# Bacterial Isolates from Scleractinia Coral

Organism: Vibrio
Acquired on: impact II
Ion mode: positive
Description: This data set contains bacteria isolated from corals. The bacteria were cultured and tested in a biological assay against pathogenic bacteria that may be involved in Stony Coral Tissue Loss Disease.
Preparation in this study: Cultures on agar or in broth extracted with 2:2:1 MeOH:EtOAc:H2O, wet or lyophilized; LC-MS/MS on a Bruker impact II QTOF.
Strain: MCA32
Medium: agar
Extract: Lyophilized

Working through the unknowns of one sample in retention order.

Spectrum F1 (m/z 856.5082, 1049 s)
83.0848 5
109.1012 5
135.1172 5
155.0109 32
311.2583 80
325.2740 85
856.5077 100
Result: By mass alone: 135.1172 C10H15+, 109.1012 C8H13+, 83.0848 C6H11+.

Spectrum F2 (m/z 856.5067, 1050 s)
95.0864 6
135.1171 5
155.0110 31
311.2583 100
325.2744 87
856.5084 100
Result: By mass alone: 135.1171 C10H15+, 95.0864 C7H11+.

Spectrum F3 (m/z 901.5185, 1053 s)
81.0695 4 C6H9+
95.0853 9 C7H11+
121.1019 4 C9H13+
155.0106 37 C3H8O5P+
311.2586 91 C19H35O3+
325.2745 24 C20H37O3+
339.2903 100 C21H39O3+
465.2627 20
711.4980 15 C40H72O8P+ (loss of C3H11O7P)
901.5173 6 C43H83O15P2+ (precursor)
Result: Ion C43H83O15P2+, likely [M+H]+ of C43H82O15P2; structure open. Class: Glycerophospholipids.
Ranked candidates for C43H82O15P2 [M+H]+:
  CCCCCCC=CCCCCCCCC(=O)OCC(O)COP(=O)(O)OCC(O)COP(=O)(O)OCC(O)COC(=O)CCCCCCCC=CCCCCCCCC 27%
  other 73%

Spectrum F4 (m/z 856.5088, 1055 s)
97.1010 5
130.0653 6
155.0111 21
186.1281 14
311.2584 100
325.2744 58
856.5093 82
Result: By mass alone: 130.0653 C9H8N+, 97.1010 C7H13+.

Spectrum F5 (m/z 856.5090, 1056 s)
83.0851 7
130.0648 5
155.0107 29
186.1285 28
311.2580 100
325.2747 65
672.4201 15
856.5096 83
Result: By mass alone: 130.0648 C9H8N+, 83.0851 C6H11+.

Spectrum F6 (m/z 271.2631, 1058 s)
71.0851 10 C5H11+
89.0597 23
95.0861 12 C7H11+ (loss of C10H24O2)
97.1012 7 C7H13+ (loss of C10H22O2)
103.0753 20 C5H11O2+ (loss of C12H24)
109.1030 4
117.0905 7 C6H13O2+ (loss of C11H22)
125.0960 4 C8H13O+ (loss of C9H22O)
149.1318 4 C11H17+ (loss of C6H18O2)
187.1695 5 C11H23O2+ (loss of C6H12)
271.2630 100 C17H35O2+ (precursor)
Result: Ion C17H35O2+, likely [M+H]+ of C17H34O2; structure open. Class: Fatty Acyls.
Ranked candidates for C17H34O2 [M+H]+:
  FA 17:0, CCCCCCCCCCCCCCCCC(=O)O 21%
  Ethyl pentadecanoate, CCCCCCCCCCCCCCC(=O)OCC 8%
  other 71%

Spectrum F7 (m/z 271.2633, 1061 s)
71.0854 13 C5H11+
89.0597 23
95.0857 8 C7H11+ (loss of C10H24O2)
97.1016 12 C7H13+ (loss of C10H22O2)
103.0756 20 C5H11O2+ (loss of C12H24)
109.1011 7 C8H13+ (loss of C9H22O2)
117.0908 7 C6H13O2+ (loss of C11H22)
131.1078 5
271.2632 100 C17H35O2+ (precursor)
Result: Ion C17H35O2+, likely [M+H]+ of C17H34O2; structure open. Class: Fatty Acyls.
Ranked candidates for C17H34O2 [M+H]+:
  FA 17:0, CCCCCCCCCCCCCCCCC(=O)O 21%
  Ethyl pentadecanoate, CCCCCCCCCCCCCCC(=O)OCC 8%
  other 71%

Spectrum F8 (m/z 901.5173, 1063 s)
81.0700 3
95.0863 6 C7H11+
98.9843 5 H4O4P+
121.1012 4
135.1165 4
155.0111 38 C3H8O5P+
237.2229 10
311.2591 100 C19H35O3+
325.2751 20 C20H37O3+
339.2905 94 C21H39O3+
465.2609 22
711.4955 18 C40H72O8P+ (loss of C3H11O7P)
Result: Ion C43H83O15P2+, likely [M+H]+ of C43H82O15P2; structure open. Class: Glycerophospholipids.
Ranked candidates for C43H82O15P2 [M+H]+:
  CCCCCCC=CCCCCCCCC(=O)OCC(O)COP(=O)(O)OCC(O)COP(=O)(O)OCC(O)COC(=O)CCCCCCCC=CCCCCCCCC 27%
  other 73%

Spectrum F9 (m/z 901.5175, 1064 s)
81.0692 3
95.0855 5 C7H11+
98.9849 4
155.0104 38 C3H8O5P+
311.2585 100 C19H35O3+
325.2748 21 C20H37O3+
339.2899 91 C21H39O3+
465.2624 21
711.4944 19 C40H72O8P+ (loss of C3H11O7P)
Result: Ion C43H83O15P2+, likely [M+H]+ of C43H82O15P2; structure open. Class: Glycerophospholipids.
Ranked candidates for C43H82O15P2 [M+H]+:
  CCCCCCC=CCCCCCCCC(=O)OCC(O)COP(=O)(O)OCC(O)COP(=O)(O)OCC(O)COC(=O)CCCCCCCC=CCCCCCCCC 27%
  other 73%

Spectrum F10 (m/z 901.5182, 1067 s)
95.0859 4 C7H11+
98.9834 6 H4O4P+
121.1015 4 C9H13+
155.0103 37 C3H8O5P+
237.2213 7 C16H29O+
311.2587 100 C19H35O3+
339.2896 91 C21H39O3+
447.2501 11
465.2601 19
711.4943 17 C40H72O8P+ (loss of C3H11O7P)
901.5179 4 C43H83O15P2+ (precursor)
Result: Ion C43H83O15P2+, likely [M+H]+ of C43H82O15P2; structure open. Class: Glycerophospholipids.
Ranked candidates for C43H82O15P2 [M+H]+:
  CCCCCCC=CCCCCCCCC(=O)OCC(O)COP(=O)(O)OCC(O)COP(=O)(O)OCC(O)COC(=O)CCCCCCCC=CCCCCCCCC 27%
  other 73%

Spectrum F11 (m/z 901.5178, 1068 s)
81.0701 4 C6H9+
97.1006 5 C7H13+
155.0105 43 C3H8O5P+
311.2583 99 C19H35O3+
339.2902 100 C21H39O3+
465.2608 23
711.4937 20 C40H72O8P+ (loss of C3H11O7P)
Result: Ion C43H83O15P2+, likely [M+H]+ of C43H82O15P2; structure open. Class: Glycerophospholipids.
Ranked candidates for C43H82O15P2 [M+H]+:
  CCCCCCC=CCCCCCCCC(=O)OCC(O)COP(=O)(O)OCC(O)COP(=O)(O)OCC(O)COC(=O)CCCCCCCC=CCCCCCCCC 27%
  other 73%

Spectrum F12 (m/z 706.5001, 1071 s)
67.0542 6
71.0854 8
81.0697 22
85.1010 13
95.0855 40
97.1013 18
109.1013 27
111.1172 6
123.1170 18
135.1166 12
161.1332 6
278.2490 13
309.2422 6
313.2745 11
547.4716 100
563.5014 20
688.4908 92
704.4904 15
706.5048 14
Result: Formula candidates: C37H73NO9P+ (100% of fragment height); C44H68NO6+ (94% of fragment height). Top candidate: [M+H]+ of C37H72NO9P. Assuming C37H73NO9P+: fragments: 688.4908 C37H71NO8P+, 563.5014 C36H67O4+, 547.4716 C35H63O4+, 313.2745 C19H37O3+, 309.2422 C19H33O3+, 278.2490 C18H32NO+, 161.1332 C12H17+, 135.1166 C10H15+, 123.1170 C9H15+, 111.1172 C8H15+, 109.1013 C8H13+, 97.1013 C7H13+, 95.0855 C7H11+, 85.1010 C6H13+, 81.0697 C6H9+, 71.0854 C5H11+, 67.0542 C5H7+. Losses from the precursor: H2O to 688.4908.

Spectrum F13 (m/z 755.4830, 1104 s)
91.0544 40 C7H7+
105.0699 12 C8H9+
109.1014 10 C8H13+
117.0697 10 C9H9+
131.0862 15 C10H11+
145.1020 6 C11H13+
157.1018 6 C12H13+
251.2375 10 C17H31O+
325.2744 10 C20H37O3+
583.4711 100
Result: Ion C41H72O10P+, likely [M+H]+ of C41H71O10P; structure open. Class: Glycerophospholipids.

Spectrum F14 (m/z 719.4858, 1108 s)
69.0697 6 C5H9+
81.0697 15 C6H9+
95.0856 25 C7H11+
97.1013 18 C7H13+
109.1015 15 C8H13+
115.0866 21
121.1013 20 C9H13+
135.1174 18 C10H15+
149.1329 9 C11H17+
219.2112 10 C16H27+
237.2218 16 C16H29O+
311.2585 55 C19H35O3+
547.4720 100 C35H63O4+ (loss of C3H9O6P)
577.5182 13 C37H69O4+ (loss of CH3O6P)
702.5042 5
Result: Tentative composition C38H72O10P+.

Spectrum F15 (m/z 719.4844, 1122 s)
69.0699 5 C5H9+
81.0699 17 C6H9+
95.0856 22 C7H11+
97.1015 13 C7H13+
109.1010 11 C8H13+
111.1171 7 C8H15+
121.1015 18 C9H13+
135.1169 16 C10H15+
149.1330 7 C11H17+
153.1277 2
237.2216 13 C16H29O+
311.2589 20 C19H35O3+
547.4717 100 C35H63O4+ (loss of C3H9O6P)
577.5184 9 C37H69O4+ (loss of CH3O6P)
702.5037 4
Result: Tentative composition C38H72O10P+.

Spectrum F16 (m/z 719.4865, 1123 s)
69.0695 6 C5H9+
83.0853 17 C6H11+
95.0857 23 C7H11+
97.1012 15 C7H13+
109.1017 13 C8H13+
111.1167 7 C8H15+
121.1012 19 C9H13+
135.1169 21 C10H15+
137.1325 7 C10H17+
149.1323 9 C11H17+
163.1474 3
237.2214 12 C16H29O+
311.2579 23 C19H35O3+
547.4712 100 C35H63O4+ (loss of C3H9O6P)
577.5168 9 C37H69O4+ (loss of CH3O6P)
702.5046 6
Result: Tentative composition C38H72O10P+.

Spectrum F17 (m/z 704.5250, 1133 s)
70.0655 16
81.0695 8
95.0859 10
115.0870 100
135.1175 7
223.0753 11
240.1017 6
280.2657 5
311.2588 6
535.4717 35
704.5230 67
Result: Tentative composition C38H75NO8P+. This scan alone may not settle the call.

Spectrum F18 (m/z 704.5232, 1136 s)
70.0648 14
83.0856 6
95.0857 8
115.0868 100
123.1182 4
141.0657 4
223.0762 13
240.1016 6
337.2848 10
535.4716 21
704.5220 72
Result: The ion is C38H75NO8P+. This scan alone may not settle the call.

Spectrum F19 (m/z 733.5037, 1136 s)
69.0697 4
81.0702 15 C6H9+
95.0858 24 C7H11+
109.1018 13 C8H13+
121.1012 16 C9H13+
135.1166 14 C10H15+
149.1328 7 C11H17+
219.2123 4
237.2220 9 C16H29O+
311.2593 12 C19H35O3+
561.4873 100 C36H65O4+ (loss of C3H9O6P)
Result: Tentative composition C39H74O10P+.
